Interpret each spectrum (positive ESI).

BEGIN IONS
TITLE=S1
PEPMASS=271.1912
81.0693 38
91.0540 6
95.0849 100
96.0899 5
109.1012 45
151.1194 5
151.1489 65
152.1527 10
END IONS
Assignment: C15H27O4+; most likely C15H26O4 as [M+H]+. No structure assigned. Retention time: 4.5 min.
Assigned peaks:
- 81.0693: C6H9+
- 91.0540: C7H7+
- 95.0849: C7H11+
- 109.1012: C8H13+
- 151.1489: C11H19+

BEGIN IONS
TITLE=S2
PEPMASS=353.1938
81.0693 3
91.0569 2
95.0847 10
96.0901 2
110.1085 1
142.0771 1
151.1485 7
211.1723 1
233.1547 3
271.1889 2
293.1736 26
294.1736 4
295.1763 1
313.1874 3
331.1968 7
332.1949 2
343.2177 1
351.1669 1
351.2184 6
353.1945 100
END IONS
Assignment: Composition C17H30NaO6+; not identified further. This scan alone may not settle the call. Retention time: 4.4 min.
Assigned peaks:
- 81.0693: C6H9+
- 95.0847: C7H11+
- 151.1485: C11H19+
- 271.1889: C13H28NaO4+ (C4H2O2 lost)
- 293.1736: C17H25O4+ (H5NaO2 lost)
- 353.1945: precursor

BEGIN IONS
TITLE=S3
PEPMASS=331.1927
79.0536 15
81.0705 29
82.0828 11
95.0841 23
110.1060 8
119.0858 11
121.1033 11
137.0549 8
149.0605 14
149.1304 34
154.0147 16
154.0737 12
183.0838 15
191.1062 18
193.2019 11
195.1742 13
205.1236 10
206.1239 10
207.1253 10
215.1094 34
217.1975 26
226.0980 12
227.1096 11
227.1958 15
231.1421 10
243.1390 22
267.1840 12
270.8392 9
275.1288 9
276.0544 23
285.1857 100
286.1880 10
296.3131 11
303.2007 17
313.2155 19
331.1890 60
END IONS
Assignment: Neutral losses: CH2O2 to 285.1857. By mass alone: 119.0858 C9H11+, 81.0705 C6H9+. No formula scored well. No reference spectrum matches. Retention time: 4.4 min.

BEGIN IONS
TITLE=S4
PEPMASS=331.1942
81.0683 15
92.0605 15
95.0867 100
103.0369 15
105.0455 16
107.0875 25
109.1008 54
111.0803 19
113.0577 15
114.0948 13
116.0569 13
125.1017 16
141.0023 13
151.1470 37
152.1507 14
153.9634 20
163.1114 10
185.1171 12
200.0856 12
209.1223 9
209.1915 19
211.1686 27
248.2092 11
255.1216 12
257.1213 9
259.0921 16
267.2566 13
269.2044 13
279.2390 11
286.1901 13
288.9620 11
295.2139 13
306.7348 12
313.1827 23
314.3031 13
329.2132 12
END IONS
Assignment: Neutral losses: H2O to 313.1827. By mass alone: 111.0803 C7H11O+, 109.1008 C8H13+. No formula scored well. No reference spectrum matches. Retention time: 4.5 min.

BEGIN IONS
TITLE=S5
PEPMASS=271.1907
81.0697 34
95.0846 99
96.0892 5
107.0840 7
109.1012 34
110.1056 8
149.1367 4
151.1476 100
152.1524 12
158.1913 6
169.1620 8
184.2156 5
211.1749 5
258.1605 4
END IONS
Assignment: C15H27O4+; most likely C15H26O4 as [M+H]+. No structure assigned. This scan alone may not settle the call. Retention time: 4.5 min.
Assigned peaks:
- 81.0697: C6H9+
- 95.0846: C7H11+
- 109.1012: C8H13+
- 151.1476: C11H19+

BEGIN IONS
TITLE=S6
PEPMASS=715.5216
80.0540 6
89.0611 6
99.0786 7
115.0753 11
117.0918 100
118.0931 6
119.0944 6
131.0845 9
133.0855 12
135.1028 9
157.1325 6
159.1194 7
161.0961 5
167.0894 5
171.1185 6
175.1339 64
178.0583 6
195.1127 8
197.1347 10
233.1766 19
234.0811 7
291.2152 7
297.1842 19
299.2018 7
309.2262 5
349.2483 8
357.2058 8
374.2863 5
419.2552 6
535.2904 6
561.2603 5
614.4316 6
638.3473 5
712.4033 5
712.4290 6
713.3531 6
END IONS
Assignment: [M+H]+ of C36H74O13, probably PPG (12), CC(O)COC(C)COC(C)COC(C)COC(C)COC(C)COC(C)COC(C)COC(C)COC(C)COC(C)COC(C)CO. Likely class: Organooxygen compounds. Retention time: 4.5 min.
Possible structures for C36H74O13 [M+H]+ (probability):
- PPG (12), CC(O)COC(C)COC(C)COC(C)COC(C)COC(C)COC(C)COC(C)COC(C)COC(C)COC(C)COC(C)CO (0.81)
- not listed (0.19)
Assigned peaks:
- 115.0753: C6H11O2+
- 117.0918: C6H13O2+
- 131.0845: C10H11+
- 133.0855: C6H13O3+
- 161.0961: C11H13O+
- 297.1842: C20H25O2+
- 309.2262: C15H33O6+
- 357.2058: C22H29O4+

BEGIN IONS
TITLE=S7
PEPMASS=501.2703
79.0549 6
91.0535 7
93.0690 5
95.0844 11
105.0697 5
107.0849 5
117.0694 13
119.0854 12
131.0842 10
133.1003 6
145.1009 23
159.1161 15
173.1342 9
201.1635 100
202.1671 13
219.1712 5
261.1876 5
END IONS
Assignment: Tentative composition C25H41O10+. Retention time: 4.5 min.
Assigned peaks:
- 79.0549: C6H7+
- 91.0535: C7H7+
- 93.0690: C7H9+
- 105.0697: C8H9+
- 107.0849: C8H11+
- 117.0694: C9H9+
- 119.0854: C9H11+
- 133.1003: C10H13+
- 145.1009: C11H13+
- 159.1161: C12H15+
- 201.1635: C15H21+

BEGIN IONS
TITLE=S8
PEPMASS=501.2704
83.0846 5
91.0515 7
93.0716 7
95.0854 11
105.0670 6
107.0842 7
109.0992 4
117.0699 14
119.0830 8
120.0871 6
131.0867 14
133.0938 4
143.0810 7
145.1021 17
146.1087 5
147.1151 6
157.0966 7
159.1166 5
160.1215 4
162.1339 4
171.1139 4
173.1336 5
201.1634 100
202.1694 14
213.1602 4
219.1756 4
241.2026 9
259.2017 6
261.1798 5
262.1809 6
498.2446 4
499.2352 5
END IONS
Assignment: Tentative composition C25H41O10+. This scan alone may not settle the call. Retention time: 4.5 min.
Assigned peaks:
- 83.0846: C6H11+
- 95.0854: C7H11+
- 117.0699: C9H9+
- 145.1021: C11H13+
- 159.1166: C12H15+
- 201.1634: C15H21+

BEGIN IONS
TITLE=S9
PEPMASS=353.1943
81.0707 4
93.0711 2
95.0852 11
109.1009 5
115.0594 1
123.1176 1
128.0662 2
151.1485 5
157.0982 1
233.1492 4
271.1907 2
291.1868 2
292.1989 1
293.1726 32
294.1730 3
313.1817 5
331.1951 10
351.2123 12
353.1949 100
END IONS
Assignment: Composition C17H30NaO6+; not identified further. This scan alone may not settle the call. Retention time: 4.5 min.
Assigned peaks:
- 81.0707: C6H9+
- 95.0852: C7H11+
- 109.1009: C8H13+
- 123.1176: C9H15+
- 151.1485: C11H19+
- 271.1907: C15H27O4+ (C2H3NaO2 lost)
- 293.1726: C15H26NaO4+ (C2H4O2 lost)
- 353.1949: precursor

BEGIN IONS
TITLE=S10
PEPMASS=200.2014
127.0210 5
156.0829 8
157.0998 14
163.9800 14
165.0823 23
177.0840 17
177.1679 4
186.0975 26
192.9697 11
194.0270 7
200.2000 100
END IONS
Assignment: Tentative composition C12H26NO+. Much of the strong signal is not assigned to this ion. Retention time: 4.4 min.

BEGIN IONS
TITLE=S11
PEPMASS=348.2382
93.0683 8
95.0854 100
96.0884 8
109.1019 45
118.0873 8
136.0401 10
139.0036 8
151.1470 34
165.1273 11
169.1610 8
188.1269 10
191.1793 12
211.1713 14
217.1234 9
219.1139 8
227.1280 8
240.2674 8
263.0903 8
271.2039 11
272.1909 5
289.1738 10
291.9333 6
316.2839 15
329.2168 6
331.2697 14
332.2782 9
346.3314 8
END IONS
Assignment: Tentative composition C17H34NO6+. Retention time: 4.5 min.
Assigned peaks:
- 95.0854: C7H11+
- 109.1019: C8H13+
- 165.1273: C11H17O+
- 191.1793: C14H23+

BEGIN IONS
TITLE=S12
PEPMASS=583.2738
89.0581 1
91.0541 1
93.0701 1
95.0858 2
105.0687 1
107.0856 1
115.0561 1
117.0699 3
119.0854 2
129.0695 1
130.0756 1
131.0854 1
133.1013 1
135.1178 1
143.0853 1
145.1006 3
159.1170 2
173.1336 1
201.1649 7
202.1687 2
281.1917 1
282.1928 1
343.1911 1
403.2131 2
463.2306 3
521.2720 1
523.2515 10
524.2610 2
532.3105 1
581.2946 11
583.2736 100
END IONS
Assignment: Tentative composition C27H44NaO12+. This ion alone may not settle the call. Retention time: 4.5 min.
Assigned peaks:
- 91.0541: C7H7+
- 93.0701: C7H9+
- 95.0858: C7H11+
- 107.0856: C8H11+
- 117.0699: C9H9+
- 119.0854: C9H11+
- 129.0695: C10H9+
- 131.0854: C10H11+
- 133.1013: C10H13+
- 135.1178: C10H15+
- 143.0853: C11H11+
- 145.1006: C11H13+
- 159.1170: C12H15+
- 463.2306: C23H36NaO8+
- 521.2720: C26H42NaO9+ (CH2O3 lost)
- 523.2515: C25H40NaO10+ (C2H4O2 lost)
- 583.2736: precursor

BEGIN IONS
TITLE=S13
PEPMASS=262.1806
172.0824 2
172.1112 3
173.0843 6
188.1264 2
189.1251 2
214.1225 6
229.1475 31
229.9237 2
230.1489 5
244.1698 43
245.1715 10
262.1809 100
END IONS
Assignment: C16H24NO2+; most likely C16H23NO2 as [M+H]+. No structure assigned. This scan alone may not settle the call. Retention time: 4.5 min.
Assigned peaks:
- 172.1112: C12H14N+ (C4H10O2 lost)
- 173.0843: C11H11NO+•
- 214.1225: C14H16NO+ (C2H8O lost)
- 244.1698: C16H22NO+ (H2O lost)
- 262.1809: precursor

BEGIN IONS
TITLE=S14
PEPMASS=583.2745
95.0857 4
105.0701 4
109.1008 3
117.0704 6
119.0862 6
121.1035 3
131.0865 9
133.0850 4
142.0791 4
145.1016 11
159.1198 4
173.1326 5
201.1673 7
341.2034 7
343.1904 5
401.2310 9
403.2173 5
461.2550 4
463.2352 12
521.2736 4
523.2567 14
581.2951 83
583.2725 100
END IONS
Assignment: By mass alone: 173.1326 C13H17+, 145.1016 C11H13+, 117.0704 C9H9+. No formula scored well. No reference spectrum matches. Retention time: 4.4 min.

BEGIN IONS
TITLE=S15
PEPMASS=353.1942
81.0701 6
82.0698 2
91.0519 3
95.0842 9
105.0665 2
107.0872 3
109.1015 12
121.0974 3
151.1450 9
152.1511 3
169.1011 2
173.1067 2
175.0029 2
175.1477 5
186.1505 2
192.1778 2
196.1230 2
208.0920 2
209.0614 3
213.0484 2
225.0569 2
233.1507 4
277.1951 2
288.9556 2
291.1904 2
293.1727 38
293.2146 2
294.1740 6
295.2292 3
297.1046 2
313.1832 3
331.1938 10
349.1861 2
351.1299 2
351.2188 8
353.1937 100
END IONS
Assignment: Composition C17H30NaO6+; not identified further. This scan alone may not settle the call. Retention time: 4.4 min.
Assigned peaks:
- 81.0701: C6H9+
- 109.1015: C8H13+
- 169.1011: C13H13+
- 175.1477: C13H19+
- 233.1507: C13H22NaO2+
- 293.1727: C15H26NaO4+ (C2H4O2 lost)
- 353.1937: precursor

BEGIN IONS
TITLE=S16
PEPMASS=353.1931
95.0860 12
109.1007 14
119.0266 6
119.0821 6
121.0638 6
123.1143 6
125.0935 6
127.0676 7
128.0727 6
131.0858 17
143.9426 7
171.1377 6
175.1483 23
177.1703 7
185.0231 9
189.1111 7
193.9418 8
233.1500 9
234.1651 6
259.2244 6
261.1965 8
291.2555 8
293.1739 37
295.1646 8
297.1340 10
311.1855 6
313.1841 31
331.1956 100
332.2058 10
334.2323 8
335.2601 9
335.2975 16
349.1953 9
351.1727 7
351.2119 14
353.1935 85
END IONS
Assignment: Composition C17H30NaO6+; not identified further. This scan alone may not settle the call. Retention time: 4.4 min.

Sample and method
Organism: Homo sapiens
Instrument: maXis
Sample: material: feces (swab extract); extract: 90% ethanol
Study: AMG 500 09202016
Keywords: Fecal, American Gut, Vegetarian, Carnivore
